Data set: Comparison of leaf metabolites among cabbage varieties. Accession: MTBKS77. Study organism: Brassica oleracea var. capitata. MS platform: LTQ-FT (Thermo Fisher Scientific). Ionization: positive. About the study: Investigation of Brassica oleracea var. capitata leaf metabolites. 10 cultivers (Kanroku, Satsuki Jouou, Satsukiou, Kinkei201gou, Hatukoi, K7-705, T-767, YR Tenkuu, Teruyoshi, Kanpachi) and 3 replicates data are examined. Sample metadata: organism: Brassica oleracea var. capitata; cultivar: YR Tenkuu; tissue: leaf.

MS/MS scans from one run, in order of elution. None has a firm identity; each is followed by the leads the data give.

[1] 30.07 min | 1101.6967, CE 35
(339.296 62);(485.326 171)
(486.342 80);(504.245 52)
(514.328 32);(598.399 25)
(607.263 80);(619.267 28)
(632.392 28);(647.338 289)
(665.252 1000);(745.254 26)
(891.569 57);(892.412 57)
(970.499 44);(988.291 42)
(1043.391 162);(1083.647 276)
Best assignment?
Tentatively Aureobasidin A, CCC(C)C1NC(=O)C2CCCN2C(=O)C(Cc2ccccc2)N(C)C(=O)C(Cc2ccccc2)NC(=O)C(C(C)C)N(C)C(=O)C(C(C)CC)OC(=O)C(C(C)(C)O)N(C)C(=O)C(CC(C)C)NC(=O)C(C(C)C)N(C)C1=O or a related isomer (C60H92N8O11, [M+H]+). This scan alone may not settle the call. Confidence 0.52.
Fragment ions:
- 339.296: C16H35N8+
Candidates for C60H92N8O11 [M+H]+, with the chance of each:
- Aureobasidin A, CCC(C)C1NC(=O)C2CCCN2C(=O)C(Cc2ccccc2)N(C)C(=O)C(Cc2ccccc2)NC(=O)C(C(C)C)N(C)C(=O)C(C(C)CC)OC(=O)C(C(C)(C)O)N(C)C(=O)C(CC(C)C)NC(=O)C(C(C)C)N(C)C1=O 52%
- CCC(C)C1OC(=O)C(C(C)(C)O)N(C)C(=O)C(CC(C)C)NC(=O)C(C(C)C)N(C)C(=O)C(CC(C)C)NC(=O)C2CCCN2C(=O)C(Cc2ccccc2)N(C)C(=O)C(Cc2ccccc2)NC(=O)C(C(C)C)N(C)C1=O 6%
- something else 42%

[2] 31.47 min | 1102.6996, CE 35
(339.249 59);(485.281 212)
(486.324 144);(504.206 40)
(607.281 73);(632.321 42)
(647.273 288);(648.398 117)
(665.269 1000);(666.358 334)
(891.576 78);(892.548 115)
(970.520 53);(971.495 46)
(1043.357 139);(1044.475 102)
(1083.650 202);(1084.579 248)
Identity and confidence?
Tentatively Aureobasidin A, CCC(C)C1NC(=O)C2CCCN2C(=O)C(Cc2ccccc2)N(C)C(=O)C(Cc2ccccc2)NC(=O)C(C(C)C)N(C)C(=O)C(C(C)CC)OC(=O)C(C(C)(C)O)N(C)C(=O)C(CC(C)C)NC(=O)C(C(C)C)N(C)C1=O or a related isomer (C60H92N8O11, [M+H]+). The selected precursor is its M+1 isotope peak. Confidence 0.52.

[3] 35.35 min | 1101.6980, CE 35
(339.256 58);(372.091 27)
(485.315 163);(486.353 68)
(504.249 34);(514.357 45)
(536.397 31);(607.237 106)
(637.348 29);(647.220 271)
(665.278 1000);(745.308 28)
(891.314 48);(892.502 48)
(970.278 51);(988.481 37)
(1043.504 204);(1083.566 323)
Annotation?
Tentatively Aureobasidin A, CCC(C)C1NC(=O)C2CCCN2C(=O)C(Cc2ccccc2)N(C)C(=O)C(Cc2ccccc2)NC(=O)C(C(C)C)N(C)C(=O)C(C(C)CC)OC(=O)C(C(C)(C)O)N(C)C(=O)C(CC(C)C)NC(=O)C(C(C)C)N(C)C1=O or a related isomer (C60H92N8O11, [M+H]+). Confidence 0.56.
Fragment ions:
- 665.278: C34H41N4O10+
- 892.502: C48H70N5O11+
Candidates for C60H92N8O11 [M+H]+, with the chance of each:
- Aureobasidin A, CCC(C)C1NC(=O)C2CCCN2C(=O)C(Cc2ccccc2)N(C)C(=O)C(Cc2ccccc2)NC(=O)C(C(C)C)N(C)C(=O)C(C(C)CC)OC(=O)C(C(C)(C)O)N(C)C(=O)C(CC(C)C)NC(=O)C(C(C)C)N(C)C1=O 56%
- something else 44%

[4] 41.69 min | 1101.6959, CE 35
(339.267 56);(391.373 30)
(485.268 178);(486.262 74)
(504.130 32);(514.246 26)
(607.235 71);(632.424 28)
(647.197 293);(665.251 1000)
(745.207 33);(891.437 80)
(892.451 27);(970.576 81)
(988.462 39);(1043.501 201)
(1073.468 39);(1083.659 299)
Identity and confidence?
Tentatively Aureobasidin A, CCC(C)C1NC(=O)C2CCCN2C(=O)C(Cc2ccccc2)N(C)C(=O)C(Cc2ccccc2)NC(=O)C(C(C)C)N(C)C(=O)C(C(C)CC)OC(=O)C(C(C)(C)O)N(C)C(=O)C(CC(C)C)NC(=O)C(C(C)C)N(C)C1=O or a related isomer (C60H92N8O11, [M+H]+). This scan alone may not settle the call. Confidence 0.52.
Fragment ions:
- 647.197: C32H31N4O11+
Candidates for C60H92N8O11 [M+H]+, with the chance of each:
- Aureobasidin A, CCC(C)C1NC(=O)C2CCCN2C(=O)C(Cc2ccccc2)N(C)C(=O)C(Cc2ccccc2)NC(=O)C(C(C)C)N(C)C(=O)C(C(C)CC)OC(=O)C(C(C)(C)O)N(C)C(=O)C(CC(C)C)NC(=O)C(C(C)C)N(C)C1=O 52%
- CCC(C)C1OC(=O)C(C(C)(C)O)N(C)C(=O)C(CC(C)C)NC(=O)C(C(C)C)N(C)C(=O)C(CC(C)C)NC(=O)C2CCCN2C(=O)C(Cc2ccccc2)N(C)C(=O)C(Cc2ccccc2)NC(=O)C(C(C)C)N(C)C1=O 4%
- something else 44%

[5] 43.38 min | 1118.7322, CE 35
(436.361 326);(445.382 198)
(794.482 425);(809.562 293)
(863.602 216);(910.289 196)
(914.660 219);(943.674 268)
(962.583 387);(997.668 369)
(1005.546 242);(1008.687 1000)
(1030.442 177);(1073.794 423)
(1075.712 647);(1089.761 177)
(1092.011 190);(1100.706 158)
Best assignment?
Best ion formula, uncertain: C60H96N9O11+. Another ion of the same compound would help confirm this. Confidence 0.76.
Fragment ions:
- 1075.712: C59H95N8O10+
- 1100.706: C60H94N9O10+

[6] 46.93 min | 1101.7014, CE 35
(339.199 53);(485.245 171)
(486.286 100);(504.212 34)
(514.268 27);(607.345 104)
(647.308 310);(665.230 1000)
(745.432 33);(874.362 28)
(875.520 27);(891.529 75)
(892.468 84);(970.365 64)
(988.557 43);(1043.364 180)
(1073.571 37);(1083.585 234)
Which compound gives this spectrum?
Tentatively Aureobasidin A, CCC(C)C1NC(=O)C2CCCN2C(=O)C(Cc2ccccc2)N(C)C(=O)C(Cc2ccccc2)NC(=O)C(C(C)C)N(C)C(=O)C(C(C)CC)OC(=O)C(C(C)(C)O)N(C)C(=O)C(CC(C)C)NC(=O)C(C(C)C)N(C)C1=O or a related isomer (C60H92N8O11, [M+H]+). This scan alone may not settle the call. Confidence 0.52.
Fragment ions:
- 665.230: C30H33N8O10+
Candidates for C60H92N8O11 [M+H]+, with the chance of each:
- Aureobasidin A, CCC(C)C1NC(=O)C2CCCN2C(=O)C(Cc2ccccc2)N(C)C(=O)C(Cc2ccccc2)NC(=O)C(C(C)C)N(C)C(=O)C(C(C)CC)OC(=O)C(C(C)(C)O)N(C)C(=O)C(CC(C)C)NC(=O)C(C(C)C)N(C)C1=O 52%
- CCC(C)C1OC(=O)C(C(C)(C)O)N(C)C(=O)C(CC(C)C)NC(=O)C(C(C)C)N(C)C(=O)C(CC(C)C)NC(=O)C2CCCN2C(=O)C(Cc2ccccc2)N(C)C(=O)C(Cc2ccccc2)NC(=O)C(C(C)C)N(C)C1=O 9%
- CCC(C)C1N=C(O)C2CCCN2C(=O)C(C(O)c2ccccc2)N(C)C(=O)C(Cc2ccccc2)N=C(O)C(C(C)C)N(C)C(=O)C(C(C)CC)OC(=O)C(C(C)C)N(C)C(=O)C(CC(C)C)N=C(O)C(C(C)C)N(C)C1=O 6%
- CCC(C)C1NC(=O)C2CCCN2C(=O)C(Cc2ccccc2)N(C)C(=O)C(Cc2ccccc2)NC(=O)C(C(C)C)N(C)C(=O)C(C(C)CC)OC(=O)C(C(O)CC)N(C)C(=O)C(CC(C)C)NC(=O)C(C(C)C)N(C)C1=O 5%
- CCC(C)C1NC(=O)C2CCCN2C(=O)C(Cc2ccccc2)N(C)C(=O)C(Cc2ccccc2)NC(=O)C(C(C)C)N(C)C(=O)C(C(C)CC)OC(=O)C(C(C)CO)N(C)C(=O)C(CC(C)C)NC(=O)C(C(C)C)N(C)C1=O 4%
- something else 24%

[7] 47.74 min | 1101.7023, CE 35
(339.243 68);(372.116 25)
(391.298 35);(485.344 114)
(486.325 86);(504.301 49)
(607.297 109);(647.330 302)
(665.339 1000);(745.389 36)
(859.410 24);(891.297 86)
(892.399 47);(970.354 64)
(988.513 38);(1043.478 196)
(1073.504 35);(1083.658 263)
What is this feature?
Tentatively Aureobasidin A, CCC(C)C1NC(=O)C2CCCN2C(=O)C(Cc2ccccc2)N(C)C(=O)C(Cc2ccccc2)NC(=O)C(C(C)C)N(C)C(=O)C(C(C)CC)OC(=O)C(C(C)(C)O)N(C)C(=O)C(CC(C)C)NC(=O)C(C(C)C)N(C)C1=O or a related isomer (C60H92N8O11, [M+H]+). This scan alone may not settle the call. Confidence 0.52.
Fragment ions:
- 339.243: C22H31N2O+
Candidates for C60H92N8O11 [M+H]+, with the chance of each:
- Aureobasidin A, CCC(C)C1NC(=O)C2CCCN2C(=O)C(Cc2ccccc2)N(C)C(=O)C(Cc2ccccc2)NC(=O)C(C(C)C)N(C)C(=O)C(C(C)CC)OC(=O)C(C(C)(C)O)N(C)C(=O)C(CC(C)C)NC(=O)C(C(C)C)N(C)C1=O 52%
- CCC(C)C1OC(=O)C(C(C)(C)O)N(C)C(=O)C(CC(C)C)NC(=O)C(C(C)C)N(C)C(=O)C(CC(C)C)NC(=O)C2CCCN2C(=O)C(Cc2ccccc2)N(C)C(=O)C(Cc2ccccc2)NC(=O)C(C(C)C)N(C)C1=O 3%
- something else 45%

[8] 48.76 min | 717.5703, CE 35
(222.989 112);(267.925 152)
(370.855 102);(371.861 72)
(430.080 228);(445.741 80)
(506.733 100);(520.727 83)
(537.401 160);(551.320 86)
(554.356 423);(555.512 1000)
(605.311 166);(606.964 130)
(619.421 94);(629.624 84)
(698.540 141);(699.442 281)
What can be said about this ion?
Best ion formula, uncertain: C40H78NO9+. The selected precursor is its M+1 isotope peak.

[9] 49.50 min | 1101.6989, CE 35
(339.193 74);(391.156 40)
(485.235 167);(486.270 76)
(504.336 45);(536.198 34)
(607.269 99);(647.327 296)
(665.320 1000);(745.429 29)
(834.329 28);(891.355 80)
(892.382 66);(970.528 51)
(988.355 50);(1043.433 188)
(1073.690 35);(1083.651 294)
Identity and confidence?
Tentatively Aureobasidin A, CCC(C)C1NC(=O)C2CCCN2C(=O)C(Cc2ccccc2)N(C)C(=O)C(Cc2ccccc2)NC(=O)C(C(C)C)N(C)C(=O)C(C(C)CC)OC(=O)C(C(C)(C)O)N(C)C(=O)C(CC(C)C)NC(=O)C(C(C)C)N(C)C1=O or a related isomer (C60H92N8O11, [M+H]+). This scan alone may not settle the call. Confidence 0.52.
Candidates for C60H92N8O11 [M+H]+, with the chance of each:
- Aureobasidin A, CCC(C)C1NC(=O)C2CCCN2C(=O)C(Cc2ccccc2)N(C)C(=O)C(Cc2ccccc2)NC(=O)C(C(C)C)N(C)C(=O)C(C(C)CC)OC(=O)C(C(C)(C)O)N(C)C(=O)C(CC(C)C)NC(=O)C(C(C)C)N(C)C1=O 52%
- CCC(C)C1OC(=O)C(C(C)(C)O)N(C)C(=O)C(CC(C)C)NC(=O)C(C(C)C)N(C)C(=O)C(CC(C)C)NC(=O)C2CCCN2C(=O)C(Cc2ccccc2)N(C)C(=O)C(Cc2ccccc2)NC(=O)C(C(C)C)N(C)C1=O 4%
- something else 44%

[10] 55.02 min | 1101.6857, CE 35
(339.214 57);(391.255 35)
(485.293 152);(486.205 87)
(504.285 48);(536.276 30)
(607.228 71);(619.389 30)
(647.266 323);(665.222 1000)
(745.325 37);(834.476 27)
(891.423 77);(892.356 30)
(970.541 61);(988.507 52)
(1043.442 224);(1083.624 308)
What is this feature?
Tentatively Aureobasidin A, CCC(C)C1NC(=O)C2CCCN2C(=O)C(Cc2ccccc2)N(C)C(=O)C(Cc2ccccc2)NC(=O)C(C(C)C)N(C)C(=O)C(C(C)CC)OC(=O)C(C(C)(C)O)N(C)C(=O)C(CC(C)C)NC(=O)C(C(C)C)N(C)C1=O or a related isomer (C60H92N8O11, [M+H]+). This scan alone may not settle the call. Confidence 0.58.
Fragment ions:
- 665.222: C31H33N6O11+
Candidates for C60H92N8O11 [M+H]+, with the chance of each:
- Aureobasidin A, CCC(C)C1NC(=O)C2CCCN2C(=O)C(Cc2ccccc2)N(C)C(=O)C(Cc2ccccc2)NC(=O)C(C(C)C)N(C)C(=O)C(C(C)CC)OC(=O)C(C(C)(C)O)N(C)C(=O)C(CC(C)C)NC(=O)C(C(C)C)N(C)C1=O 58%
- something else 42%

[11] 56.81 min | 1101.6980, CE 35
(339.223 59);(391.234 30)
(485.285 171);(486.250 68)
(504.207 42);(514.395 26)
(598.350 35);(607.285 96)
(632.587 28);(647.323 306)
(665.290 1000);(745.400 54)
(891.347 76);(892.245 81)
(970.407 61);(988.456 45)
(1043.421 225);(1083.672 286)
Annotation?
Tentatively Aureobasidin A, CCC(C)C1NC(=O)C2CCCN2C(=O)C(Cc2ccccc2)N(C)C(=O)C(Cc2ccccc2)NC(=O)C(C(C)C)N(C)C(=O)C(C(C)CC)OC(=O)C(C(C)(C)O)N(C)C(=O)C(CC(C)C)NC(=O)C(C(C)C)N(C)C1=O or a related isomer (C60H92N8O11, [M+H]+). This scan alone may not settle the call. Confidence 0.52.
Candidates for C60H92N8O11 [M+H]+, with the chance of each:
- Aureobasidin A, CCC(C)C1NC(=O)C2CCCN2C(=O)C(Cc2ccccc2)N(C)C(=O)C(Cc2ccccc2)NC(=O)C(C(C)C)N(C)C(=O)C(C(C)CC)OC(=O)C(C(C)(C)O)N(C)C(=O)C(CC(C)C)NC(=O)C(C(C)C)N(C)C1=O 52%
- CCC(C)C1OC(=O)C(C(C)(C)O)N(C)C(=O)C(CC(C)C)NC(=O)C(C(C)C)N(C)C(=O)C(CC(C)C)NC(=O)C2CCCN2C(=O)C(Cc2ccccc2)N(C)C(=O)C(Cc2ccccc2)NC(=O)C(C(C)C)N(C)C1=O 9%
- CCC(C)C1N=C(O)C2CCCN2C(=O)C(C(O)c2ccccc2)N(C)C(=O)C(Cc2ccccc2)N=C(O)C(C(C)C)N(C)C(=O)C(C(C)CC)OC(=O)C(C(C)C)N(C)C(=O)C(CC(C)C)N=C(O)C(C(C)C)N(C)C1=O 4%
- CCC(C)C1NC(=O)C2CCCN2C(=O)C(Cc2ccccc2)N(C)C(=O)C(Cc2ccccc2)NC(=O)C(C(C)C)N(C)C(=O)C(C(C)CC)OC(=O)C(C(O)CC)N(C)C(=O)C(CC(C)C)NC(=O)C(C(C)C)N(C)C1=O 4%
- something else 31%
